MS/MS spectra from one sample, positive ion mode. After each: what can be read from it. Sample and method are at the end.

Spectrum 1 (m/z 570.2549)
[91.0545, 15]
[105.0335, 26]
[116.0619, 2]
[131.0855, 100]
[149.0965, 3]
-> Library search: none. Tentative formulas, best first: C27H40NO12+ (score 0.86, explains 91%). If right, neutral C27H36O12, [M+NH4]+. Under C27H40NO12+: fragment formulas: 131.0855 C10H11+, 105.0335 C7H5O+, 91.0545 C7H7+. Retention time: 297 s.

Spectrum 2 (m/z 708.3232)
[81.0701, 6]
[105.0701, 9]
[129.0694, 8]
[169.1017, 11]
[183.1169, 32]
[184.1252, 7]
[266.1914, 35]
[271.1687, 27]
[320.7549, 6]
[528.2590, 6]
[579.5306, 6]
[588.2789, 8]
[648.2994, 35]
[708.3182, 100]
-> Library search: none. Tentative formulas, best first: C35H50NO14+ (score 0.54, explains 84%). Under C35H50NO14+: main product ions: 648.2994 C33H46NO12+, 588.2789 C31H42NO10+, 528.2590 C29H38NO8+, 271.1687 C18H23O2+, 266.1914 C19H24N+, 183.1169 C14H15+, 169.1017 C13H13+, 129.0694 C10H9+, 105.0701 C8H9+, 81.0701 C6H9+. Neutral losses: C2H4O2 to 648.2994, C6H12O6 to 528.2590. Retention time: 297 s.

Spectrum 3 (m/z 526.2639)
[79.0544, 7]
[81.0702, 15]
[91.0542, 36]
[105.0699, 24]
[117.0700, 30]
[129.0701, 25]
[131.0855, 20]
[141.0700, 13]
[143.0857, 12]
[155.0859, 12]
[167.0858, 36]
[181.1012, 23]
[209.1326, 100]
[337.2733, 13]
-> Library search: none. Tentative formulas, best first: C26H40NO10+ (score 0.38, explains 92%); C30H40NO5S+ (score 0.08, explains 95%). Fragments with one fitting formula: 155.0859 C12H11+, 143.0857 C11H11+, 141.0700 C11H9+, 131.0855 C10H11+, 129.0701 C10H9+, 117.0700 C9H9+, 105.0699 C8H9+, 91.0542 C7H7+, 81.0702 C6H9+, 79.0544 C6H7+. Retention time: 298 s.

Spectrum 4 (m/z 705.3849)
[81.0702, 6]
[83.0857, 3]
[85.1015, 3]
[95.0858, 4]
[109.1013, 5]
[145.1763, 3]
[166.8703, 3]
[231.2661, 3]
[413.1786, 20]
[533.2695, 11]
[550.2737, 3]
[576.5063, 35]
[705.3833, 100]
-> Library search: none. No confident formula. Fragments with one fitting formula: 109.1013 C8H13+, 95.0858 C7H11+, 85.1015 C6H13+, 83.0857 C6H11+, 81.0702 C6H9+. Retention time: 304 s.

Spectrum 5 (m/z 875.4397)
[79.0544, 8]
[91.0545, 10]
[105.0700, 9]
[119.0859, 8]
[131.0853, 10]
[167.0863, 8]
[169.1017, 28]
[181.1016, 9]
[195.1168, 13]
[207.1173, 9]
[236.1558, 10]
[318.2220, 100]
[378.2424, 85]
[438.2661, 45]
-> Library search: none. No confident formula. Fragments with one fitting formula: 169.1017 C13H13+, 167.0863 C13H11+, 131.0853 C10H11+, 119.0859 C9H11+, 105.0700 C8H9+, 91.0545 C7H7+, 79.0544 C6H7+. Retention time: 305 s.

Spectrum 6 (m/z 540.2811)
[91.0543, 51] [C7H7+]
[93.0700, 11] [C7H9+]
[105.0701, 12] [C8H9+]
[117.0700, 30] [C9H9+]
[119.0856, 57] [C9H11+]
[129.0697, 10] [C10H9+]
[131.0855, 22] [C10H11+]
[141.0700, 17] [C11H9+]
[143.0855, 24] [C11H11+]
[167.0856, 14] [C13H11+]
[169.1018, 10] [C13H13+]
[181.1014, 21] [C14H13+]
[195.1169, 16] [C15H15+]
[223.1483, 100] [C17H19+]
-> Ion C27H42NO10+, likely [M+NH4]+ of C27H38O10; structure open. Retention time: 306 s.

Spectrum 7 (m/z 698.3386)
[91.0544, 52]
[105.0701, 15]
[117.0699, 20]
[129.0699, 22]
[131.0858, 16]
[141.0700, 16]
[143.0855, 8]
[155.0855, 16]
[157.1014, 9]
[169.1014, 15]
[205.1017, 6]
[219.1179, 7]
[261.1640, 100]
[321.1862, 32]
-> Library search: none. Tentative formulas, best first: C34H52NO14+ (score 0.49, explains 97%). Fragments with one fitting formula: 169.1014 C13H13+, 157.1014 C12H13+, 155.0855 C12H11+, 143.0855 C11H11+, 141.0700 C11H9+, 131.0858 C10H11+, 129.0699 C10H9+, 117.0699 C9H9+, 105.0701 C8H9+, 91.0544 C7H7+. Retention time: 306 s.

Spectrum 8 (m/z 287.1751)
[81.0700, 4]
[83.0494, 23] [C5H7O+]
[85.0653, 4] [C5H9O+]
[100.8539, 3]
[103.1165, 4]
[105.0337, 100] [C7H5O+]
[114.8848, 4]
[148.0759, 5] [C9H10NO+]
[152.9327, 4]
[172.9503, 4]
[198.8805, 4]
[204.1023, 17] [C12H14NO2+ (loss of C5H9N)]
[213.1283, 7] [C15H17O+ (loss of C2H6N2O)]
[265.9506, 4]
-> Ion formula probably C17H23N2O2+. Retention time: 307 s.

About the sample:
Organism: Cucumis melo
Acquired on: Q Exactive
Treatment: uninoculated control
Material: leaf 1
Title: bacterized plants
